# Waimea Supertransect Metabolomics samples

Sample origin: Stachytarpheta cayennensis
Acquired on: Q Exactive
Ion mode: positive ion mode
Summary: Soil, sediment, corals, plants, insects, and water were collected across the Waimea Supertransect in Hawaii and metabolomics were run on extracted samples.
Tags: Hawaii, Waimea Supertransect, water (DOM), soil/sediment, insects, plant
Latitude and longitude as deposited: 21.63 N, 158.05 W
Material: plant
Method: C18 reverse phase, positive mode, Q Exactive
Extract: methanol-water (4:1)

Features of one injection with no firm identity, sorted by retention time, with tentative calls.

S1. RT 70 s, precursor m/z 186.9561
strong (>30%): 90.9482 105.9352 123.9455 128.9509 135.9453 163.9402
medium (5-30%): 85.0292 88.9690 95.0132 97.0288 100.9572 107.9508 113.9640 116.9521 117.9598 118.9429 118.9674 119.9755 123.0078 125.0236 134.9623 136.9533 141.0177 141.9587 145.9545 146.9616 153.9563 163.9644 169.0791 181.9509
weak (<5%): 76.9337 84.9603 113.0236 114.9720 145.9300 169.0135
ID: Reads as inorganic or metal-containing ion.

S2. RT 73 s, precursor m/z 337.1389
strong (>30%): 130.0499 [C5H8NO3+] 208.0967 [C11H14NO3+]
medium (5-30%): 84.0449 [C4H6NO+] 85.0290 [C4H5O2+] 102.0553 [C4H8NO2+] 190.0863 [C11H12NO2+] 200.9750 337.1393 [C16H21N2O6+ precursor]
ID: Tentative composition C16H21N2O6+. Likely class: Carboxylic acids and derivatives.

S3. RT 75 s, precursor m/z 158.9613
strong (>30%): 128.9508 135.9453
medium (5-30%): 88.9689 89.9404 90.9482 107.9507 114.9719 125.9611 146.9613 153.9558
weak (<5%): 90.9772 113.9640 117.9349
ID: Reads as inorganic or metal-containing ion.

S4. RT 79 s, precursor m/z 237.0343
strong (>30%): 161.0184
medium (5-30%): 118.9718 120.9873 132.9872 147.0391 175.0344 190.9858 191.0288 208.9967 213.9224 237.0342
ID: Reads as inorganic or metal-containing ion. This scan alone may not settle the call.

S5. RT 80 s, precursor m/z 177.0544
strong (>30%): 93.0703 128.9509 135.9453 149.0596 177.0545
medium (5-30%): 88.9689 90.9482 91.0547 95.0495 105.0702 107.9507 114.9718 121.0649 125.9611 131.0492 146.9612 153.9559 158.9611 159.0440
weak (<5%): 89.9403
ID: Tentative composition C10H9O3+.

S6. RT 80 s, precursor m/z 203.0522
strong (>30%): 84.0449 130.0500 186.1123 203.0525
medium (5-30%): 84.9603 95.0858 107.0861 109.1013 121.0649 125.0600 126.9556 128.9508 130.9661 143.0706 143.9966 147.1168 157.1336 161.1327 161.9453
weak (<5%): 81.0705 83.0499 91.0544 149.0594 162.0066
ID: Fragments with one fitting formula: 130.0500 C5H8NO3+.

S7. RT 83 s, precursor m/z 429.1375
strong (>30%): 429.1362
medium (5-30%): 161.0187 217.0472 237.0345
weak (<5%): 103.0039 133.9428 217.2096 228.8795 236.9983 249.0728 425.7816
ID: Tentative composition C17H26NaO11+. This ion alone may not settle the call.

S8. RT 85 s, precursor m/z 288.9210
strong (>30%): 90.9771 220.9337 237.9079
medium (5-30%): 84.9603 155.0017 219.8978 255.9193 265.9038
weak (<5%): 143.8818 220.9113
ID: Reads as inorganic or metal-containing ion.

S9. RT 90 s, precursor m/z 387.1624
strong (>30%): 203.0524 [C6H12NaO6+] 387.1620 [C16H28NaO9+ precursor]
medium (5-30%): 207.0991 [C10H16NaO3+]
weak (<5%): 212.9688
ID: Tentative composition C16H28NaO9+.

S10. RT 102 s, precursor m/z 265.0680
strong (>30%): 247.0575 [C11H12NaO5+ (loss of H2O)] 265.0678 [C11H14NaO6+ precursor]
medium (5-30%): 98.9759 158.9964 170.9964 215.0312 219.0624 [C10H12NaO4+ (loss of CH2O2)] 229.0472
weak (<5%): 94.1173 153.9329
ID: Tentative composition C11H14NaO6+.
Possible structures for C11H14O6 [M+Na]+ (probability): COC(=O)C1=COC(O)C2C(CO)=CCC12O (in silico): 11%; COC(=O)C1=COC(O)=C2C(C)(O)CCC12O: 6%; COC(=O)C1=COC(O)C2C(C)=CC(O)C12O: 6%; COC(=O)C1=COC(O)C2C1C=CC2(O)CO: 5%; none of these: 72%

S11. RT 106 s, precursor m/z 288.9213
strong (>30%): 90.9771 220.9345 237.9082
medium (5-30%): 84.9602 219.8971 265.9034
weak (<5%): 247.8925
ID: Reads as inorganic or metal-containing ion.

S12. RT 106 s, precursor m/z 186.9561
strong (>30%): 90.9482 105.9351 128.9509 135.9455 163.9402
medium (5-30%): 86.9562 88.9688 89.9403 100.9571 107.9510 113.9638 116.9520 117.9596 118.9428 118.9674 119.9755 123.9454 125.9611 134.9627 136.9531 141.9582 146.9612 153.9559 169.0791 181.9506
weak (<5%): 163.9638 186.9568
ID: Reads as inorganic or metal-containing ion.

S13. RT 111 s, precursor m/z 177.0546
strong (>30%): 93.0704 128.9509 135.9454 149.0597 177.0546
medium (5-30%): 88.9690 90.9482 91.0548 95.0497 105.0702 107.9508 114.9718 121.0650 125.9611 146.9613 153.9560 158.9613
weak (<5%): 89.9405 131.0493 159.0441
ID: Tentative composition C10H9O3+. Some main peaks are unassigned, so the spectrum may be mixed.

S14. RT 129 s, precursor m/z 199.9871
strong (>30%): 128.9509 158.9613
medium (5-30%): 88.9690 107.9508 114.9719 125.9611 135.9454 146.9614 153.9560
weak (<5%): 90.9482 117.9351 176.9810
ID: Reads as inorganic or metal-containing ion.

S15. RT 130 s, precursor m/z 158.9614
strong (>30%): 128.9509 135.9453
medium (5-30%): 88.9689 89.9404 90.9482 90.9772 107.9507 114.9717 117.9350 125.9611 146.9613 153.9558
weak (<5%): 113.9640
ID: Reads as inorganic or metal-containing ion.

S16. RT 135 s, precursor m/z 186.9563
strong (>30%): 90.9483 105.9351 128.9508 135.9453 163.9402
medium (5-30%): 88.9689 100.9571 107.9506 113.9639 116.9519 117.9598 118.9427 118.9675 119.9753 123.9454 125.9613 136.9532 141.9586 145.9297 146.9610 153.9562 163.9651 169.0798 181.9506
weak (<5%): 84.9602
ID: Reads as inorganic or metal-containing ion.
